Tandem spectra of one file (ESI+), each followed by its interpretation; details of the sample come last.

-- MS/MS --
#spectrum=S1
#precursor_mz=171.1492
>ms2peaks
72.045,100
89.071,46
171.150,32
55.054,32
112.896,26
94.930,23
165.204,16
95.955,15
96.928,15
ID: Tentatively 3-Cyclohexyl-1,1-dimethylurea, CN(C)C(=O)NC1CCCCC1 (C9H18N2O, [M+H]+). Elutes at 827 s. Energy setting: 35.
Ranked candidates for C9H18N2O [M+H]+: 3-Cyclohexyl-1,1-dimethylurea, CN(C)C(=O)NC1CCCCC1, p=0.59; N,N,4,4,6-pentamethyl-5,6-dihydro-1,3-oxazin-2-amine, CC1CC(C)(C)N=C(N(C)C)O1, p=0.05; not listed, p=0.36
Peak assignments: 171.150: C9H19N2O+ (precursor); 89.071: C3H9N2O+ (loss of C6H10); 72.045: C3H6NO+ (loss of C6H13N); 55.054: C4H7+

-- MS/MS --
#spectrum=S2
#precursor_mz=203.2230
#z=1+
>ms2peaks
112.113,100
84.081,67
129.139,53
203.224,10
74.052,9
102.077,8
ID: Tentatively Spermine, NCCCNCCCCNCCCN (C10H26N4, [M+H]+). Class: Organonitrogen compounds. Elutes at 827 s. Energy setting: 35.
Ranked candidates for C10H26N4 [M+H]+: Spermine, NCCCNCCCCNCCCN, p=0.57; not listed, p=0.43
Peak assignments: 203.224: C10H27N4+ (precursor); 129.139: C7H17N2+ (loss of C3H10N2); 84.081: C5H10N+

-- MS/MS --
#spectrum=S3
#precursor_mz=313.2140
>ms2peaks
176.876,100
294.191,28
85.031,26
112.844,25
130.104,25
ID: The ion is C16H34KO3+. This ion alone may not settle the call. Much of the strong signal is not assigned to this ion. Elutes at 828 s. Energy setting: 35.

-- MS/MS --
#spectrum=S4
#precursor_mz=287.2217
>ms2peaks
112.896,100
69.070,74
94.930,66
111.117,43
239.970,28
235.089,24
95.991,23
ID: Likely 2,2,4-Trimethyl-1,3-pentadienol diisobutyrate, CC(C)C(=O)OCC(C)(C)C(OC(=O)C(C)C)C(C)C (C16H30O4, [M+H]+). Much of the strong signal is not assigned to this ion. Elutes at 828 s. Energy setting: 35.

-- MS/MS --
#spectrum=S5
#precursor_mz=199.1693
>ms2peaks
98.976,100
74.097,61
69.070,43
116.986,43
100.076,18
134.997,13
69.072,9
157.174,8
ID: Tentative composition C12H23O2+. Much of the strong signal is not assigned to this ion. The spectrum may be mixed. Elutes at 828 s. Energy setting: 35.

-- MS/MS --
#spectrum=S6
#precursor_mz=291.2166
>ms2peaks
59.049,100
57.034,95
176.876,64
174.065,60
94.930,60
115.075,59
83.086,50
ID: Tentative composition C15H31O5+. Elutes at 828 s. Energy setting: 35.
Ranked candidates for C15H30O5 [M+H]+: CC(C)CC(O)COCC(C)OCC(C)OCC1CO1, p=0.14; 2-[2-[2-(2-prop-2-enoxypropoxy)propoxy]propoxy]propan-1-ol, C=CCOC(C)COC(C)COC(C)COC(C)CO, p=0.07; not listed, p=0.79
Peak assignments: 115.075: C6H11O2+; 83.086: C6H11+; 59.049: C3H7O+; 57.034: C3H5O+

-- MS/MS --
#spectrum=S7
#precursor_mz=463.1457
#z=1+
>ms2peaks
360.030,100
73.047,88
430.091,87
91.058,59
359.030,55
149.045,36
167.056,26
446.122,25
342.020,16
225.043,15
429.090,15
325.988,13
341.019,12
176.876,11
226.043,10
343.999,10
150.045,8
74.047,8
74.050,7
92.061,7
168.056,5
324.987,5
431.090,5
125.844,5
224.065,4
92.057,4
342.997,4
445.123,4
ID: Reads as siloxane background ion. Elutes at 828 s. Energy setting: 35.

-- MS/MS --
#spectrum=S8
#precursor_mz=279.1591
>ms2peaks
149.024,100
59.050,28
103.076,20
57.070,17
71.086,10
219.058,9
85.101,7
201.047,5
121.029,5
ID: Likely formula C16H22O4 ([M+H]+, ion C16H23O4+). The spectrum may be mixed. Elutes at 828 s. Energy setting: 35.
Ranked candidates for C16H22O4 [M+H]+: Diisobutyl phthalate, CC(C)COC(=O)c1ccccc1C(=O)OCC(C)C, p=0.21; Octyl hydrogen phthalate, CCCCCCCCOC(=O)c1ccccc1C(=O)O, p=0.09; Dibutyl phthalate, CCCCOC(=O)c1ccccc1C(=O)OCCCC, p=0.06; not listed, p=0.64
Peak assignments: 149.024: C8H5O3+; 121.029: C7H5O2+; 103.076: C5H11O2+; 85.101: C6H13+; 71.086: C5H11+; 59.050: C3H7O+; 57.070: C4H9+

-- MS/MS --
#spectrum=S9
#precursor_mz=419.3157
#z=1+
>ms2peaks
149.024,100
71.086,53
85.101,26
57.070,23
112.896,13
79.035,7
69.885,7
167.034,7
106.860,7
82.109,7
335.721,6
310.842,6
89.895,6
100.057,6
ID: Candidate ion formulas, none certain: C26H43O4+ (score 0.83, explains 51%). Under C26H43O4+: main product ions: 167.034 C8H7O4+, 149.024 C8H5O3+, 85.101 C6H13+, 71.086 C5H11+, 57.070 C4H9+. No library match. Elutes at 829 s. Energy setting: 35.

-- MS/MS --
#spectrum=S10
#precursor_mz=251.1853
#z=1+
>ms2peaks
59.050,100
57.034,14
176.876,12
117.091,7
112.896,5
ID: Tentatively Tetrapropylene glycol, CC(O)COC(C)COC(C)COC(C)CO (C12H26O5, [M+H]+). Class: Organooxygen compounds. Elutes at 829 s. Energy setting: 35.
Ranked candidates for C12H26O5 [M+H]+: Tetrapropylene glycol, CC(O)COC(C)COC(C)COC(C)CO, p=0.53; CC(O)COC(C)COCC(C)OCC(C)O, p=0.06; 1-[2-[2-(2-hydroxypropoxy)propoxy]propoxy]propan-2-ol, CC(O)COCC(C)OCC(C)OCC(C)O, p=0.05; CC(O)COCC(C)OC(C)COCC(C)O, p=0.05; 3-[3-[3-(3-hydroxypropoxy)propoxy]propoxy]propan-1-ol, OCCCOCCCOCCCOCCCO, p=0.05; not listed, p=0.26
Peak assignments: 117.091: C6H13O2+; 59.050: C3H7O+; 57.034: C3H5O+

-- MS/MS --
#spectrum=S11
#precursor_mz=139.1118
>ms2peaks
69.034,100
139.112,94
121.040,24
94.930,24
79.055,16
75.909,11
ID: Tentatively Isophorone, CC1=CC(=O)CC(C)(C)C1 or a related isomer (C9H14O, [M+H]+). Elutes at 829 s. Energy setting: 35.
Ranked candidates for C9H14O [M+H]+: Isophorone, CC1=CC(=O)CC(C)(C)C1, p=0.48; Nona-2,5-dien-4-one, CC=CC(=O)C=CCCC, p=0.03; not listed, p=0.49
Peak assignments: 139.112: C9H15O+ (precursor); 79.055: C6H7+ (loss of C3H8O); 69.034: C4H5O+ (loss of C5H10)

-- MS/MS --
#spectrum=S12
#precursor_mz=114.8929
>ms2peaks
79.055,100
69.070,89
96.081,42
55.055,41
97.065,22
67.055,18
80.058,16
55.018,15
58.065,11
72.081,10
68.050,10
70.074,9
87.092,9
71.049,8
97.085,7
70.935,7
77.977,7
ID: No confident formula. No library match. The spectrum may be mixed. Elutes at 829 s. Energy setting: 35.

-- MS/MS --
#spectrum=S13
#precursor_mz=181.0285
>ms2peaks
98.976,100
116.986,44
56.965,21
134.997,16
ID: Reads as inorganic or metal-containing ion. Elutes at 829 s. Energy setting: 35.

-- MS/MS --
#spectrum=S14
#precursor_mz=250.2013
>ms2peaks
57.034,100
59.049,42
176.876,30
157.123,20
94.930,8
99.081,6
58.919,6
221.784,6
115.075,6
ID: Tentative composition C12H28NO4+. Elutes at 829 s. Energy setting: 35.
Ranked candidates for C12H24O4 [M+NH4]+: C=CCOCC(C)OCC(C)OCC(C)O, p=0.31; 2-[2-(2-prop-2-enoxypropoxy)propoxy]propan-1-ol, C=CCOC(C)COC(C)COC(C)CO, p=0.05; not listed, p=0.64
Peak assignments: 157.123: C9H17O2+ (loss of C3H11NO2); 115.075: C6H11O2+; 99.081: C6H11O+; 59.049: C3H7O+; 57.034: C3H5O+

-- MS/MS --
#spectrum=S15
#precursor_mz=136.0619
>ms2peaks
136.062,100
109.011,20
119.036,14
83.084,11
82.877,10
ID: The ion is C5H6N5+. The spectrum may be mixed. Elutes at 830 s. Energy setting: 35.

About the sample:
Organism: Vibrio cholerae
Acquired on: Thermo Fusion Orbitrap
Run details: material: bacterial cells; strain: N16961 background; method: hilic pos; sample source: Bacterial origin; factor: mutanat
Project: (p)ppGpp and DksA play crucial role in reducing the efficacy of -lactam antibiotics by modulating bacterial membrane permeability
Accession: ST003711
